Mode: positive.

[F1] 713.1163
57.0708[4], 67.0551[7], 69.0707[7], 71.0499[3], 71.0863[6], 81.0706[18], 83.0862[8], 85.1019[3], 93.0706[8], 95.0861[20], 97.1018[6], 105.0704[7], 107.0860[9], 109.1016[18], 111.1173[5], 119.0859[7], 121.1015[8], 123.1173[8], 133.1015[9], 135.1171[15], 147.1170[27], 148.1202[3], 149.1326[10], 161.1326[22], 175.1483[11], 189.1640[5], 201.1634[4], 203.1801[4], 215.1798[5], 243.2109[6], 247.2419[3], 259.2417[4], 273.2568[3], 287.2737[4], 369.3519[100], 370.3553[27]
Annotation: Small ions: 161.1326 C12H17+, 149.1326 C11H17+, 147.1170 C11H15+, 135.1171 C10H15+, 133.1015 C10H13+, 123.1173 C9H15+, 121.1015 C9H13+, 119.0859 C9H11+, 111.1173 C8H15+, 109.1016 C8H13+, 107.0860 C8H11+, 105.0704 C8H9+, 97.1018 C7H13+, 95.0861 C7H11+, 93.0706 C7H9+, 83.0862 C6H11+, 81.0706 C6H9+, 71.0863 C5H11+, 69.0707 C5H9+, 67.0551 C5H7+. Retention 11.9 min.

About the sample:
Source: Homo sapiens
Study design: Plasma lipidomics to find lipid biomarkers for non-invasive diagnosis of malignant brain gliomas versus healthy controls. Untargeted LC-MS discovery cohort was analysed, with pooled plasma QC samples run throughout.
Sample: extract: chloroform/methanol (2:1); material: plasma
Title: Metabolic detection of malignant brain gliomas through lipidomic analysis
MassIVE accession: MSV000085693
